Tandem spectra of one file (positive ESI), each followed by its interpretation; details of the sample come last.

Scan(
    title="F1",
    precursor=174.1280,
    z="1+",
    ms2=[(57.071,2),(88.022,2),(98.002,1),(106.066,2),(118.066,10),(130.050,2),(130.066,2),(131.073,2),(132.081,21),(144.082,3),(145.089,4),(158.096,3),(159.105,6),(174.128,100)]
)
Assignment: Precursor loses C3H6 to 132.081, C4H8 to 118.066. Likely 2,2,4-Trimethyl-1,2-dihydroquinoline, CC1=CC(C)(C)Nc2ccccc21 (C12H15N, [M+H]+). Likely class: Quinolines and derivatives. Estimated probability 0.87. tR 619 s.
Structure candidates for C12H15N [M+H]+, most likely first: 2,2,4-Trimethyl-1,2-dihydroquinoline, CC1=CC(C)(C)Nc2ccccc21 0.87; something else 0.13

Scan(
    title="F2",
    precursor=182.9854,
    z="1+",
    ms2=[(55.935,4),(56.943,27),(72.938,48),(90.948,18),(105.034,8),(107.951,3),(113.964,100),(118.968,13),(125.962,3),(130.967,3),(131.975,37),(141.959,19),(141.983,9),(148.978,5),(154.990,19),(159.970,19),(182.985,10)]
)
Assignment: Likely inorganic or metal-containing ion. Estimated probability 0.80. tR 616 s.

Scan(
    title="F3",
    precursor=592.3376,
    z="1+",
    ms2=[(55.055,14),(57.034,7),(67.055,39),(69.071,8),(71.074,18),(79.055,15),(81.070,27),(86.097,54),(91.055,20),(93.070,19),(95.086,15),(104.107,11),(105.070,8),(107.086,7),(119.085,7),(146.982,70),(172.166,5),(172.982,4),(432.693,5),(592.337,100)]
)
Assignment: Ion C30H52NNaO7P+, likely [M+Na]+ of C30H52NO7P; structure open. Likely class: Glycerophospholipids. Another ion of the same compound would help confirm this. Estimated probability 0.84. tR 619 s.

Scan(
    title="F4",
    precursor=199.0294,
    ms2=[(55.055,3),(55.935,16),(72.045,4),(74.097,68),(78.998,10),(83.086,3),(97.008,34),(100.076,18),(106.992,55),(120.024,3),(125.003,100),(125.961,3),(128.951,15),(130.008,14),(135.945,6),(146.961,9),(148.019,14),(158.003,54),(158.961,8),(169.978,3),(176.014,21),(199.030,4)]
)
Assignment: Formula: undetermined. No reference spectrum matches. tR 609 s.

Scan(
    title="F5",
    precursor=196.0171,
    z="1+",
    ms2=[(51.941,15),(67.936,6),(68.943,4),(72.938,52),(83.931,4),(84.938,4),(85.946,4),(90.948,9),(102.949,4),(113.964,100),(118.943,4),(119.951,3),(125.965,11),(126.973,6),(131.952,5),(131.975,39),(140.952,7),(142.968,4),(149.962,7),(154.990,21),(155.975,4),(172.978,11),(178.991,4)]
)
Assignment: Likely inorganic or metal-containing ion. Estimated probability 0.80. tR 619 s.

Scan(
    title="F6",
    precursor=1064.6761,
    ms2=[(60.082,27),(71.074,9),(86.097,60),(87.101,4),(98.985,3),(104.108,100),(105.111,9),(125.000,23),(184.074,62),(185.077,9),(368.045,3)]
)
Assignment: Formula: undetermined. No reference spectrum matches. tR 612 s.

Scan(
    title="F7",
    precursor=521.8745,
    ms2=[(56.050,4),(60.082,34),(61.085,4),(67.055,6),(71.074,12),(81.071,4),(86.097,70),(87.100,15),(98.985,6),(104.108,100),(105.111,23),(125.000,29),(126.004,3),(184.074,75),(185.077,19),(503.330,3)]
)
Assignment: Formula: undetermined. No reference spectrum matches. tR 609 s.

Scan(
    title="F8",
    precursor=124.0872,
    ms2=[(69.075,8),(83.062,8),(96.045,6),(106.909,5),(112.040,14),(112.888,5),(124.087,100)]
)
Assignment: Tentative composition C6H10N3+. A better scan would help confirm this. tR 616 s.

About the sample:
Organism or sample type: Mus musculus
MS platform: Q Exactive
Preparation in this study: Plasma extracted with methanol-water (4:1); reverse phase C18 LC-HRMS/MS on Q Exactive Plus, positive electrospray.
Sample metadata: material: blood plasma; method: C18 positive, Q Exactive Plus; strain: C57Bl/6j; health: healthy; extract: methanol-water (4:1); treatment: control diet
Project: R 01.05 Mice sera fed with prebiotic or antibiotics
